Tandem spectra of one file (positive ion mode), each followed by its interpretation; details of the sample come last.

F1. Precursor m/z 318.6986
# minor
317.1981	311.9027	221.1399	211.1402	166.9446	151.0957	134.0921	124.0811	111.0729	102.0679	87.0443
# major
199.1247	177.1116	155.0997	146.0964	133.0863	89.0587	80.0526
Low-mass fragments fit 89.0587 C4H9O2+, 87.0443 C4H7O2+. No formula scored well. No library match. Observed at 3.1 min.

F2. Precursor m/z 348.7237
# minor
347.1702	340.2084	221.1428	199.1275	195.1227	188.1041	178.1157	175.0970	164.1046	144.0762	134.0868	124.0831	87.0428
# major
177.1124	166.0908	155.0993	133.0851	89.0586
Low-mass fragments fit 144.0762 C5H10N3O2+, 89.0586 C4H9O2+. No formula scored well. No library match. Observed at 3.1 min.

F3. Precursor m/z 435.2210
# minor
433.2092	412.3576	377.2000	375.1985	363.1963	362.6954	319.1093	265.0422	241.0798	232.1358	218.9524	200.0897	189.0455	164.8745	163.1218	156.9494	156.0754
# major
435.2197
Best ion formula, uncertain: C18H36NaO10+. Another ion of the same compound would help confirm this. Observed at 2.9 min.

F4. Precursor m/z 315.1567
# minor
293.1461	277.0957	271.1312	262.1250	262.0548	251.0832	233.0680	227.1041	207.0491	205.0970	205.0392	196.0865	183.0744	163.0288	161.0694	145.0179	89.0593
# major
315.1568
Best ion formula, uncertain: C19H23O4+. A better scan would help confirm this. Observed at 3.0 min.

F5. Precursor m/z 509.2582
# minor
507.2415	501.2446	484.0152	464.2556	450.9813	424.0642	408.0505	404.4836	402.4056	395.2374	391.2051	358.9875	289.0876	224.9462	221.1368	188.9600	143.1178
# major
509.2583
Best ion formula, uncertain: C21H42NaO12+. Another ion of the same compound would help confirm this. Observed at 3.0 min.

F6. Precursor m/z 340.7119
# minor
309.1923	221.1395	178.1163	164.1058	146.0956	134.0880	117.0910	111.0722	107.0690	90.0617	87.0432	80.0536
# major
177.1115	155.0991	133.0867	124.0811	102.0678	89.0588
Low-mass fragments fit 133.0867 C6H13O3+, 89.0588 C4H9O2+. No formula scored well. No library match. Observed at 3.1 min.

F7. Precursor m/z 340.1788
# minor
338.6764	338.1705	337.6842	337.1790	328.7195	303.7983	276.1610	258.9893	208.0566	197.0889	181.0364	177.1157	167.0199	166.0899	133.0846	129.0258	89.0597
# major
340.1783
Losses from the precursor: CH2O2 + H2O to 276.1610. Low-mass fragments fit 89.0597 C4H9O2+. No formula scored well. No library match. Observed at 3.1 min.

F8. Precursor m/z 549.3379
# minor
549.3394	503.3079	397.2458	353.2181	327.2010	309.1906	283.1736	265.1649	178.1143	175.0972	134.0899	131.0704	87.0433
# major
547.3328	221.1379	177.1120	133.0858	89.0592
Low-mass fragments fit 131.0704 C6H11O3+, 89.0592 C4H9O2+, 87.0433 C4H7O2+. No formula scored well. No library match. Observed at 2.9 min.

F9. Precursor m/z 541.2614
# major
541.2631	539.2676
Best ion formula, uncertain: C22H46KO12+. Another ion of the same compound would help confirm this. Observed at 2.8 min.

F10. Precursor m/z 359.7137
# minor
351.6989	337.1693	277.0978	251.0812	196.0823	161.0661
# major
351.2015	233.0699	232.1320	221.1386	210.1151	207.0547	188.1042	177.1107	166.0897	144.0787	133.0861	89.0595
Low-mass fragments fit 133.0861 C6H13O3+, 89.0595 C4H9O2+. No formula scored well. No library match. Observed at 3.1 min.

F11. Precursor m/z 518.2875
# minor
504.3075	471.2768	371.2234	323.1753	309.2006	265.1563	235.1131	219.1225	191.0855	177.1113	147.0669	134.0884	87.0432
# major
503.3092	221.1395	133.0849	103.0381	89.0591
Low-mass fragments fit 103.0381 C4H7O3+, 89.0591 C4H9O2+, 87.0432 C4H7O2+. No formula scored well. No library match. Observed at 2.9 min.

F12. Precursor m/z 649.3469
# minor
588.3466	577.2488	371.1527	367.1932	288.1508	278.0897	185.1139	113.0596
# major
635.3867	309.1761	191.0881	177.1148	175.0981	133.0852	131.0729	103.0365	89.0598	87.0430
Low-mass fragments fit 89.0598 C4H9O2+, 87.0430 C4H7O2+. No formula scored well. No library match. Observed at 3.1 min.

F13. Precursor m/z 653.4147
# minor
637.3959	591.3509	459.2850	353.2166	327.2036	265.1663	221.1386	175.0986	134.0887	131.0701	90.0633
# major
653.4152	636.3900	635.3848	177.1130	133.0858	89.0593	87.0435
Low-mass fragments fit 89.0593 C4H9O2+, 87.0435 C4H7O2+. No formula scored well. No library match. Observed at 3.0 min.

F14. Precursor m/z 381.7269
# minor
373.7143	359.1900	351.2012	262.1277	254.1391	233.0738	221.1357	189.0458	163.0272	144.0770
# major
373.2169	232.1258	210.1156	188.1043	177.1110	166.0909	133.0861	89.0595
Low-mass fragments fit 133.0861 C6H13O3+, 89.0595 C4H9O2+. No formula scored well. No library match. Observed at 3.2 min.

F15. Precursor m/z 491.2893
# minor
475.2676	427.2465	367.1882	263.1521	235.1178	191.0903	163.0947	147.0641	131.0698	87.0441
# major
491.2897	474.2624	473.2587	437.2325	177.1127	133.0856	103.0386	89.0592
Best ion formula, uncertain: C28H44O5P+. The call may need more than this one scan. Observed at 2.8 min.

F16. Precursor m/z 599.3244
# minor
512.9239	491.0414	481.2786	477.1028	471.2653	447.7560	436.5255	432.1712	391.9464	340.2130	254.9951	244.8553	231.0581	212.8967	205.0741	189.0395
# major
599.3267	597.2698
Best ion formula, uncertain: C25H52NaO14+. Another ion of the same compound would help confirm this. Observed at 3.0 min.

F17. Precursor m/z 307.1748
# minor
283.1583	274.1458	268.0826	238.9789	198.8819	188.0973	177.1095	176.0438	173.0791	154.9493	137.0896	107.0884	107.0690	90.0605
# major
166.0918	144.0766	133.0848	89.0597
Low-mass fragments fit 107.0690 C4H11O3+, 89.0597 C4H9O2+. No formula scored well. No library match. Observed at 3.0 min.

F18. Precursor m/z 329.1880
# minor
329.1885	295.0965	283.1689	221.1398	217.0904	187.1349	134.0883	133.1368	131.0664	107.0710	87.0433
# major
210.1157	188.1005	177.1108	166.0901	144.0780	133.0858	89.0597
Best ion formula, uncertain: C19H25N2O3+. A better scan would help confirm this. (p = 0.76). Observed at 3.1 min.
Peaks:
329.1885 C19H25N2O3+ precursor
210.1157 C14H14N2+•
107.0710 C4H11O3+
87.0433 C4H7O2+

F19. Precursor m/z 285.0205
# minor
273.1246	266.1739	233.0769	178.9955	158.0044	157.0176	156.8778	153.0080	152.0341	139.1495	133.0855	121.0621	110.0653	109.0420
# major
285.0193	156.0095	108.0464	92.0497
[M+H]+ of C10H9ClN4O2S; probably Sulfachloropyridazine, Nc1ccc(S(=O)(=O)Nc2ccc(Cl)nn2)cc1 or a near isomer. A better scan would help confirm this. (p = 0.82). Observed at 2.8 min.
Structure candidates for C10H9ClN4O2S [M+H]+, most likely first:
Sulfaclozine, Nc1ccc(S(=O)(=O)Nc2cncc(Cl)n2)cc1, p=0.30
Sulfachloropyridazine, Nc1ccc(S(=O)(=O)Nc2ccc(Cl)nn2)cc1, p=0.23
sulfachlorpyrazine, Nc1ccc(S(=O)(=O)Nc2cnc(Cl)cn2)cc1, p=0.03
none of these, p=0.44
Peaks:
285.0193 C10H10ClN4O2S+ precursor
157.0176 C4H5N4OS+
156.0095 C4H4N4OS+•
92.0497 C6H6N+

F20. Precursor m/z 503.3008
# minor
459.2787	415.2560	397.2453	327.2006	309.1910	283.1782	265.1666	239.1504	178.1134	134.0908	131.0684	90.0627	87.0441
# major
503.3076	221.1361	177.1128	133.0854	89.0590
Low-mass fragments fit 89.0590 C4H9O2+, 87.0441 C4H7O2+. No formula scored well. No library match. Observed at 2.8 min.

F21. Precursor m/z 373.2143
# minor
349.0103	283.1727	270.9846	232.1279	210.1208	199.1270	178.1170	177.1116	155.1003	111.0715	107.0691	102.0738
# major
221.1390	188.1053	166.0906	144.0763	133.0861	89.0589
Likely magnesium adduct ion: MgC11H33N4O8+. (p = 0.58). Observed at 3.2 min.

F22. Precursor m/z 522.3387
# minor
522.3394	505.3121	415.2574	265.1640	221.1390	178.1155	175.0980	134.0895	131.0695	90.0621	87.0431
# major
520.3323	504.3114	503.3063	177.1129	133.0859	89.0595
Low-mass fragments fit 133.0859 C6H13O3+, 89.0595 C4H9O2+, 87.0431 C4H7O2+. No formula scored well. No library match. Observed at 2.8 min.

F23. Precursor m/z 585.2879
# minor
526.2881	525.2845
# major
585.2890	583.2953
Best ion formula, uncertain: C24H50KO13+. A better scan would help confirm this. Some main peaks are unassigned, so the spectrum may be mixed. Observed at 2.9 min.

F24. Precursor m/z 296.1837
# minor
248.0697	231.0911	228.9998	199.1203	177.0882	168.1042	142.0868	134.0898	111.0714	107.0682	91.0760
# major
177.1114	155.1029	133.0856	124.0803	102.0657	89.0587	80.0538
C16H26NO4+; most likely C16H25NO4 as [M+H]+. No structure assigned. A better scan would help confirm this. (p = 0.70). Observed at 3.0 min.
Peaks:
142.0868 C7H12NO2+
91.0760 C4H11O2+

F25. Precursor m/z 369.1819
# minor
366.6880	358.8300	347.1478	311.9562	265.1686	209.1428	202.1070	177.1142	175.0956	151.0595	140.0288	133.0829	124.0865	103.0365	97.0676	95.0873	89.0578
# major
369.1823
Best ion formula, uncertain: C21H25N2O4+. Observed at 3.1 min.

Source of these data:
Sample origin: Homo sapiens
Instrument: maXis
Study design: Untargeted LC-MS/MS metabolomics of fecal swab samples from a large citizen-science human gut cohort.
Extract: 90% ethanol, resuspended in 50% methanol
Material: feces
Clinical group: healthy
Project: AmericanGut3K dataset
